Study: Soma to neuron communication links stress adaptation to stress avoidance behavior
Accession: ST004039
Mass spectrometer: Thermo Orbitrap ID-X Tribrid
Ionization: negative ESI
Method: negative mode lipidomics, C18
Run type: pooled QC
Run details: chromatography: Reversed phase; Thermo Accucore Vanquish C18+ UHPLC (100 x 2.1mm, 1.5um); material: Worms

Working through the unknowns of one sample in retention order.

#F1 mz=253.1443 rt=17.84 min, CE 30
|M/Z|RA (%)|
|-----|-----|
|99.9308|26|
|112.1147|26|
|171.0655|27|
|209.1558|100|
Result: Ion formula C14H21O4-; adduct and structure open. A better scan would help confirm this. The spectrum may be mixed.

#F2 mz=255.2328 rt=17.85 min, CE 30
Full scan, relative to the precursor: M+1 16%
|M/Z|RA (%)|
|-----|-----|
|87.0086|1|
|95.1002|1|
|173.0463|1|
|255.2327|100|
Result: Best ion formula, uncertain: C16H31O2-. A better scan would help confirm this.

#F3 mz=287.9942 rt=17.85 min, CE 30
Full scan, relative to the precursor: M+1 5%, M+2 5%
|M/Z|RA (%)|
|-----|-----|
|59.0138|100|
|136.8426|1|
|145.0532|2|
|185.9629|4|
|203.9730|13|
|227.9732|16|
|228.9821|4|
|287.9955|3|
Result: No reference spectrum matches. Tentative formulas, best first: C8H8N3O5P2- (score 0.66, explains 90%); C6H11NO8PS- (score 0.14, explains 90%). The first would be C8H9N3O5P2 as [M-H]-. Assuming C8H8N3O5P2-: fragment formulas: 227.9732 C6H4N3O3P2-, 203.9730 C4H4N3O3P2-, 59.0138 C2H3O2-. Precursor loses C2H4O2 to 227.9732.

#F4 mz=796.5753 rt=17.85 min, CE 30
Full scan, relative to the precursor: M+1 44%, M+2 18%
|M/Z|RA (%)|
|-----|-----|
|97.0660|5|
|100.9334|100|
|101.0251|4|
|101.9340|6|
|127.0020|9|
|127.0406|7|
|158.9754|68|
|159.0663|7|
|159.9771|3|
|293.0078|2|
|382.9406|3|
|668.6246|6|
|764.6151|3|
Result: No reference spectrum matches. No confident formula.

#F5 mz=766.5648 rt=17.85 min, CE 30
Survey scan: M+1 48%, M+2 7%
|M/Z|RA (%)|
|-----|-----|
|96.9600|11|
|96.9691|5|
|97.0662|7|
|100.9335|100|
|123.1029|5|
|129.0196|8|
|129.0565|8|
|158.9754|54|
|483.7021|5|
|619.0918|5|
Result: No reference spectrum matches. No confident formula.

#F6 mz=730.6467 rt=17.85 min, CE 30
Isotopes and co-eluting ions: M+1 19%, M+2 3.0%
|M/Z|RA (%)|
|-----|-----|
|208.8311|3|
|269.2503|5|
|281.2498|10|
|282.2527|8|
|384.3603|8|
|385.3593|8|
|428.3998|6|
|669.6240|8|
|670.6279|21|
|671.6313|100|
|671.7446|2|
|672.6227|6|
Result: Best ion formula, uncertain: C43H86NO7-. What was isolated is the M+2 isotope of that ion.

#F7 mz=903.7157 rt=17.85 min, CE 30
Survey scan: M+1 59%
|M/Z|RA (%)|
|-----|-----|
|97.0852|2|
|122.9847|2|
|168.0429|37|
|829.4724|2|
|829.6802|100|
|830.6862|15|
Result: A weak lead: SM 43:1;O3, C48H97N2O7P, [M+CH3COO]-.
Peaks:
829.6802 C47H94N2O7P- (loss of C3H6O2)
168.0429 C4H11NO4P-

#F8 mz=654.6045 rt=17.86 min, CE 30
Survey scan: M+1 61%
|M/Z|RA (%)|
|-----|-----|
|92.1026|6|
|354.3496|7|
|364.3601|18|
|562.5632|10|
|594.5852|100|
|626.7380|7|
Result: Ion formula C40H80NO5-; adduct and structure open.

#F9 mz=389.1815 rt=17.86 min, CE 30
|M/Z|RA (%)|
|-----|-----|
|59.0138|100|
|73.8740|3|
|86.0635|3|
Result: Best ion formula, uncertain: C18H29O9-. The spectrum may be mixed.
Peaks:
59.0138 C2H3O2-

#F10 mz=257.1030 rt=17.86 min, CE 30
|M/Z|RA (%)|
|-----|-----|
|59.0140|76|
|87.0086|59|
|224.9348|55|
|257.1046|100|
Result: Best ion formula, uncertain: C12H17O6-. The spectrum may be mixed.
Peaks:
257.1046 C12H17O6- precursor
87.0086 C3H3O3- (loss of C9H14O3)
59.0140 C2H3O2- (loss of C10H14O4)

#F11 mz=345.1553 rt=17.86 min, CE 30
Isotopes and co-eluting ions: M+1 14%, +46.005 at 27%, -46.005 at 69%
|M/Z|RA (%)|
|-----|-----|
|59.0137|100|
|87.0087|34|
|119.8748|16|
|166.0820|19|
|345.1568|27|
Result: Best ion formula, uncertain: C16H25O8-.
Peaks:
345.1568 C16H25O8- precursor
87.0087 C3H3O3-
59.0137 C2H3O2-

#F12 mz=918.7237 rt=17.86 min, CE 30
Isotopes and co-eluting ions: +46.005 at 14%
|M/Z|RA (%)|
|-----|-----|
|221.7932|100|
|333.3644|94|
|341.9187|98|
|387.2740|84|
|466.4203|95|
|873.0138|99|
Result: Ion formula C51H100NO12-; adduct and structure open. A better scan would help confirm this. Some main peaks are unassigned, so the spectrum may be mixed.

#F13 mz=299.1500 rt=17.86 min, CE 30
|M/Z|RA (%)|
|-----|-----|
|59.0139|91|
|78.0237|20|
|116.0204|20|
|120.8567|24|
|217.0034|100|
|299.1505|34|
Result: Best ion formula, uncertain: C15H23O6-. This ion alone may not settle the call. The spectrum may be mixed.

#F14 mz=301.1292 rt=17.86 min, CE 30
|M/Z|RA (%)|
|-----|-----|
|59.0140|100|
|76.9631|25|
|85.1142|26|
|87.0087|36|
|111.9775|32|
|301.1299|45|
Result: Ion formula C14H21O7-; adduct and structure open. A better scan would help confirm this. The spectrum may be mixed.
Peaks:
301.1299 C14H21O7- precursor
87.0087 C3H3O3-
59.0140 C2H3O2-

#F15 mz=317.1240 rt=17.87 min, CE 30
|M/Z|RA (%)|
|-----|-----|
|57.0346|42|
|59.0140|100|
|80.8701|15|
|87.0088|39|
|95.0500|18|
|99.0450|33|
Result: Best ion formula, uncertain: C14H21O8-. The spectrum may be mixed.
Peaks:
99.0450 C5H7O2-
95.0500 C6H7O-
87.0088 C3H3O3-
59.0140 C2H3O2-
57.0346 C3H5O-
